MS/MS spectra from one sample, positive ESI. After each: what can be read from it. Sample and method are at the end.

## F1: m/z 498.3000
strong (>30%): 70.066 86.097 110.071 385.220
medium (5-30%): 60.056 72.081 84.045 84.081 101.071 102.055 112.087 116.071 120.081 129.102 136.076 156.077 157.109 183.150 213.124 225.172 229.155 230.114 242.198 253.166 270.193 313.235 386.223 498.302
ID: By mass alone: 157.109 C6H13N4O+, 156.077 C6H10N3O2+, 136.076 C8H10NO+, 120.081 C8H10N+, 116.071 C5H10NO2+, 112.087 C5H10N3+, 110.071 C5H8N3+, 102.055 C4H8NO2+, 101.071 C4H9N2O+, 86.097 C5H12N+, 84.081 C5H10N+, 84.045 C4H6NO+, 72.081 C4H10N+, 70.066 C4H8N+. Possible markers: 136.076 (tyrosine immonium), 110.071 (histidine immonium), 86.097 (leucine or isoleucine immonium). Retention 141 s.

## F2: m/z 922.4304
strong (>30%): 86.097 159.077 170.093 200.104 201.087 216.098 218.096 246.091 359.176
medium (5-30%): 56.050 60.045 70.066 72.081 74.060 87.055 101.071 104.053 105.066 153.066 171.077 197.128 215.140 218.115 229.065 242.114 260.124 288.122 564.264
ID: By mass alone: 171.077 C7H11N2O3+, 170.093 C7H12N3O2+, 159.077 C6H11N2O3+, 153.066 C7H9N2O2+, 105.066 C3H9N2O2+, 101.071 C4H9N2O+, 87.055 C3H7N2O+, 86.097 C5H12N+, 74.060 C3H8NO+, 72.081 C4H10N+, 70.066 C4H8N+, 60.045 C2H6NO+, 56.050 C3H6N+. Possible markers: 86.097 (leucine or isoleucine immonium). Retention 141 s.

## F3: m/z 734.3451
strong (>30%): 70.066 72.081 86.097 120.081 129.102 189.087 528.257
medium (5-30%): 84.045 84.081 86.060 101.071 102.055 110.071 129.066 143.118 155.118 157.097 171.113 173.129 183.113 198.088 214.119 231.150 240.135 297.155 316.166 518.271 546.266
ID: By mass alone: 173.129 C8H17N2O2+, 171.113 C8H15N2O2+, 157.097 C7H13N2O2+, 155.118 C8H15N2O+, 143.118 C7H15N2O+, 129.066 C5H9N2O2+, 120.081 C8H10N+, 110.071 C5H8N3+, 102.055 C4H8NO2+, 101.071 C4H9N2O+, 86.097 C5H12N+, 86.060 C4H8NO+, 84.081 C5H10N+, 84.045 C4H6NO+, 72.081 C4H10N+, 70.066 C4H8N+. Possible markers: 120.081 (phenylalanine immonium), 110.071 (histidine immonium), 86.097 (leucine or isoleucine immonium). Retention 141 s.

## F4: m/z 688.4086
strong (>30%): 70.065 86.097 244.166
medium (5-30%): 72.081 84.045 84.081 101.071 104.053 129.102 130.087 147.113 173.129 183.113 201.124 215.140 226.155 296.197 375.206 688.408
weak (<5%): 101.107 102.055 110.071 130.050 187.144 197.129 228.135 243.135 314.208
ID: Best ion formula, uncertain: C31H58N7O8S+. Retention 141 s.
Fragment ions: 70.065 C4H8N+; 72.081 C4H10N+; 84.045 C4H6NO+; 84.081 C5H10N+; 86.097 C5H12N+; 101.071 C4H9N2O+; 102.055 C4H8NO2+; 104.053 C4H10NS+; 130.087 C6H12NO2+; 147.113 C6H15N2O2+; 173.129 C8H17N2O2+; 183.113 C9H15N2O2+; 201.124 C9H17N2O3+; 215.140 C10H19N2O3+; 226.155 C11H20N3O2+; 244.166 C11H22N3O3+; 296.197 C15H26N3O3+; 688.408 precursor
Possible structures for C31H57N7O8S [M+H]+ (probability): CCC(C)C(NC(=O)C(NC(=O)C(N)C(C)C)C(C)O)C(=O)NC(CCSC)C(=O)N1CCCC1C(=O)NC(CCCCN)C(=O)O, p=21%; none of these, p=79%

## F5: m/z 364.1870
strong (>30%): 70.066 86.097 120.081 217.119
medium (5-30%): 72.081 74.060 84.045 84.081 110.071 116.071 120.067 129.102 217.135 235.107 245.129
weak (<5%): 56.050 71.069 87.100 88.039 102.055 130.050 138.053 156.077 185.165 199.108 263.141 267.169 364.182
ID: Tentatively Thr-Phe-Pro, CC(O)C(N)C(=O)NC(Cc1ccccc1)C(=O)N1CCCC1C(=O)O or a related isomer (C18H25N3O5, [M+H]+). Retention 142 s.
Fragment ions: 70.066 C4H8N+; 72.081 C4H10N+; 74.060 C3H8NO+; 84.045 C4H6NO+; 84.081 C5H10N+; 86.097 C5H12N+; 110.071 C5H8N3+; 116.071 C5H10NO2+; 120.081 C8H10N+; 217.119 C9H17N2O4+; 245.129 C14H17N2O2+
Possible structures for C18H25N3O5 [M+H]+ (probability): Thr-Phe-Pro, CC(O)C(N)C(=O)NC(Cc1ccccc1)C(=O)N1CCCC1C(=O)O, p=41%; Pro-Thr-Phe, CC(O)C(NC(=O)C1CCCN1)C(=O)NC(Cc1ccccc1)C(=O)O, p=4%; Phe-Thr-Pro, CC(O)C(NC(=O)C(N)Cc1ccccc1)C(=O)N1CCCC1C(=O)O, p=3%; none of these, p=52%

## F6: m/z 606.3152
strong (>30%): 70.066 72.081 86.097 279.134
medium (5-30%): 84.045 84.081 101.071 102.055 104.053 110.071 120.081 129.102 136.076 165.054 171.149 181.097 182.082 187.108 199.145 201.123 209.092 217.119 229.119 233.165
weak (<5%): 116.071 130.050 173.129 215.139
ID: Best ion formula, uncertain: C29H44N5O9+. Retention 142 s.
Fragment ions: 70.066 C4H8N+; 72.081 C4H10N+; 84.045 C4H6NO+; 84.081 C5H10N+; 86.097 C5H12N+; 101.071 C4H9N2O+; 102.055 C4H8NO2+; 110.071 C5H8N3+; 116.071 C5H10NO2+; 120.081 C8H10N+; 130.050 C5H8NO3+; 136.076 C8H10NO+; 165.054 C9H9O3+; 171.149 C9H19N2O+; 173.129 C8H17N2O2+; 181.097 C9H13N2O2+; 182.082 C9H12NO3+; 187.108 C8H15N2O3+; 199.145 C10H19N2O2+; 201.123 C9H17N2O3+; 209.092 C10H13N2O3+; 215.139 C10H19N2O3+; 217.119 C9H17N2O4+; 229.119 C10H17N2O4+; 233.165 C14H21N2O+; 279.134 C14H19N2O4+
Possible structures for C29H43N5O9 [M+H]+ (probability): CC(C)C(N)C(=O)NC(C(=O)NC(CCC(=O)O)C(=O)N1CCCC1C(=O)NC(Cc1ccc(O)cc1)C(=O)O)C(C)C (in silico), p=11%; none of these, p=89%

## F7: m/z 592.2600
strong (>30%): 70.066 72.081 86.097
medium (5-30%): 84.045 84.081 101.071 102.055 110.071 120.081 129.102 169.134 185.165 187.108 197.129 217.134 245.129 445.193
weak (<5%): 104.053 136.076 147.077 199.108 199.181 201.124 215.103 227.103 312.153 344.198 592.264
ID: Best ion formula, uncertain: C25H39N5NaO10+. This ion alone may not settle the call. Retention 143 s.
Fragment ions: 70.066 C4H8N+; 72.081 C4H10N+; 84.045 C4H6NO+; 84.081 C5H10N+; 86.097 C5H12N+; 101.071 C4H9N2O+; 102.055 C4H8NO2+; 110.071 C5H8N3+; 120.081 C8H10N+; 169.134 C9H17N2O+; 185.165 C10H21N2O+; 187.108 C8H15N2O3+; 197.129 C10H17N2O2+; 199.108 C9H15N2O3+; 199.181 C11H23N2O+; 217.134 C13H17N2O+; 245.129 C14H17N2O2+; 312.153 C12H23N3NaO5+; 592.264 precursor

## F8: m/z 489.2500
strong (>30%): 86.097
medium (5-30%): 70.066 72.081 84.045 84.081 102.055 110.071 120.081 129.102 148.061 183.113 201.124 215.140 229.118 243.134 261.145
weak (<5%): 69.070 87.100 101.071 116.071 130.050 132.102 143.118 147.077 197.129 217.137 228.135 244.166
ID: Ranked ion formulas (unconfirmed): C28H33N4O4+ (score 0.17, explains 92%). By mass alone: 120.081 C8H10N+, 110.071 C5H8N3+, 102.055 C4H8NO2+, 86.097 C5H12N+, 84.081 C5H10N+, 84.045 C4H6NO+, 72.081 C4H10N+, 70.066 C4H8N+. Possible markers: 86.097 (leucine or isoleucine immonium), 70.066 (proline immonium). Retention 143 s.

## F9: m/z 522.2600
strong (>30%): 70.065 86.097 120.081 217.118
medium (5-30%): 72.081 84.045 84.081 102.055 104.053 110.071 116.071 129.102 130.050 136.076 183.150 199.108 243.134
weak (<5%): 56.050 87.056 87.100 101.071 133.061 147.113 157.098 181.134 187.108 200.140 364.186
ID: Ranked ion formulas (unconfirmed): C29H36N3O6+ (score 0.35, explains 97%). By mass alone: 136.076 C8H10NO+, 130.050 C5H8NO3+, 120.081 C8H10N+, 116.071 C5H10NO2+, 110.071 C5H8N3+, 102.055 C4H8NO2+, 86.097 C5H12N+, 84.081 C5H10N+, 84.045 C4H6NO+, 72.081 C4H10N+, 70.065 C4H8N+. Possible markers: 120.081 (phenylalanine immonium), 86.097 (leucine or isoleucine immonium), 84.081 (lysine or pipecolate immonium). Retention 144 s.

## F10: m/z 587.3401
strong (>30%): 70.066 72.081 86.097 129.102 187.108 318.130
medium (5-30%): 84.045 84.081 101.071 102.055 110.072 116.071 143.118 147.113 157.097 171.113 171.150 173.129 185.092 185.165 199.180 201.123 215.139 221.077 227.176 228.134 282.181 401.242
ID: Ion C26H47N6O9+, likely [M+H]+ of C26H46N6O9; structure open. A better scan would help confirm this. Retention 145 s.
Fragment ions: 70.066 C4H8N+; 72.081 C4H10N+; 84.045 C4H6NO+; 84.081 C5H10N+; 86.097 C5H12N+; 101.071 C4H9N2O+; 102.055 C4H8NO2+; 110.072 C5H8N3+; 116.071 C5H10NO2+; 143.118 C7H15N2O+; 147.113 C6H15N2O2+; 157.097 C7H13N2O2+; 171.113 C8H15N2O2+; 171.150 C9H19N2O+; 173.129 C8H17N2O2+; 185.092 C8H13N2O3+; 185.165 C10H21N2O+; 187.108 C8H15N2O3+; 199.180 C11H23N2O+; 201.123 C9H17N2O3+; 215.139 C10H19N2O3+; 221.077 C7H13N2O6+; 227.176 C12H23N2O2+; 228.134 C10H18N3O3+; 282.181 C14H24N3O3+; 318.130 C12H20N3O7+

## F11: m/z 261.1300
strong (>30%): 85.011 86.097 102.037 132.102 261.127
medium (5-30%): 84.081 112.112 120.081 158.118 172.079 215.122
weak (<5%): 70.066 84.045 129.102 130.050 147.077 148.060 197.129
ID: No confident match or formula. Retention 146 s.

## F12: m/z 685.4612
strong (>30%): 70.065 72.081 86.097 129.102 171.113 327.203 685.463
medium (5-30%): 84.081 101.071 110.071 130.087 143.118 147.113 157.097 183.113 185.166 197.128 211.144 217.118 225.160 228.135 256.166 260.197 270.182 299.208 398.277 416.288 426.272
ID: Ion C32H61N8O8+, likely [M+H]+ of C32H60N8O8; structure open. Retention 146 s.
Fragment ions: 70.065 C4H8N+; 72.081 C4H10N+; 84.081 C5H10N+; 86.097 C5H12N+; 101.071 C4H9N2O+; 110.071 C5H8N3+; 130.087 C6H12NO2+; 143.118 C7H15N2O+; 147.113 C6H15N2O2+; 157.097 C7H13N2O2+; 171.113 C8H15N2O2+; 183.113 C9H15N2O2+; 185.166 C10H21N2O+; 197.128 C10H17N2O2+; 211.144 C11H19N2O2+; 217.118 C9H17N2O4+; 225.160 C12H21N2O2+; 228.135 C10H18N3O3+; 256.166 C12H22N3O3+; 260.197 C12H26N3O3+; 270.182 C13H24N3O3+; 299.208 C14H27N4O3+; 416.288 C19H38N5O5+; 426.272 C20H36N5O5+; 685.463 precursor

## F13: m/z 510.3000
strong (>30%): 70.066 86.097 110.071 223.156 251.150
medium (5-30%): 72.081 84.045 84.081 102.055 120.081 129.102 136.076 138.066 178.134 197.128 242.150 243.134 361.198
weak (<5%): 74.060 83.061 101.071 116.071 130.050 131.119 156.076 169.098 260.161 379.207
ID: By mass alone: 138.066 C6H8N3O+, 136.076 C8H10NO+, 120.081 C8H10N+, 110.071 C5H8N3+, 102.055 C4H8NO2+, 86.097 C5H12N+, 84.081 C5H10N+, 84.045 C4H6NO+, 72.081 C4H10N+, 70.066 C4H8N+. Possible markers: 110.071 (histidine immonium), 86.097 (leucine or isoleucine immonium), 70.066 (proline immonium). Retention 146 s.

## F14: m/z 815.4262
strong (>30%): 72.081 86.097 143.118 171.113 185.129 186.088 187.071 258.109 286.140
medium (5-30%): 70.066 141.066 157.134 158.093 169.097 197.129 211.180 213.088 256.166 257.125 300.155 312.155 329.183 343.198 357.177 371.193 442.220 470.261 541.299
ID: By mass alone: 171.113 C8H15N2O2+, 169.097 C8H13N2O2+, 158.093 C6H12N3O2+, 157.134 C8H17N2O+, 143.118 C7H15N2O+, 141.066 C6H9N2O2+, 86.097 C5H12N+, 72.081 C4H10N+, 70.066 C4H8N+. Possible markers: 86.097 (leucine or isoleucine immonium), 70.066 (proline immonium). Retention 147 s.

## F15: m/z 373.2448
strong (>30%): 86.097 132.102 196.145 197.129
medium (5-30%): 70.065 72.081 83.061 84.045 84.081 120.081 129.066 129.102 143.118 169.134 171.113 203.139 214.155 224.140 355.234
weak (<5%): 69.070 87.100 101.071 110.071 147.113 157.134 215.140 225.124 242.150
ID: Tentatively Gln-Leu-Ile, CCC(C)C(NC(=O)C(CC(C)C)NC(=O)C(N)CCC(N)=O)C(=O)O or a related isomer (C17H32N4O5, [M+H]+). Retention 147 s.
Fragment ions: 70.065 C4H8N+; 72.081 C4H10N+; 83.061 C4H7N2+; 84.045 C4H6NO+; 84.081 C5H10N+; 86.097 C5H12N+; 101.071 C4H9N2O+; 120.081 C8H10N+; 129.066 C5H9N2O2+; 132.102 C6H14NO2+; 143.118 C7H15N2O+; 169.134 C9H17N2O+; 171.113 C8H15N2O2+; 196.145 C10H18N3O+; 197.129 C10H17N2O2+; 203.139 C9H19N2O3+; 214.155 C10H20N3O2+; 224.140 C11H18N3O2+; 242.150 C11H20N3O3+; 355.234 C17H31N4O4+
Possible structures for C17H32N4O5 [M+H]+ (probability): Gln-Ile-Leu, CCC(C)C(NC(=O)C(N)CCC(N)=O)C(=O)NC(CC(C)C)C(=O)O, p=8%; Gln-Leu-Ile, CCC(C)C(NC(=O)C(CC(C)C)NC(=O)C(N)CCC(N)=O)C(=O)O, p=5%; Gln-Leu-Leu, CC(C)CC(NC(=O)C(CC(C)C)NC(=O)C(N)CCC(N)=O)C(=O)O, p=5%; none of these, p=82%

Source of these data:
Species: Mus musculus
MS platform: Q Exactive
Extract: methanol-water (1:1)
Method: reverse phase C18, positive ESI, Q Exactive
Dataset: ABX 3D Mouse Plates 1-16
